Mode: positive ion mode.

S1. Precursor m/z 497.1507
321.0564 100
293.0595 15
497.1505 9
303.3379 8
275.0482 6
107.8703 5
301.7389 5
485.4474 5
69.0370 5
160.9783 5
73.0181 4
Tentative formulas, best first: C27H26N2NaO4S+ (57% of fragment height). Eluted at 0.7 min.

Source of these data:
Organism: Bacillus subtilis
Treatment: asulam
Dataset: ChemProp2-Xenobiotic Metabolism
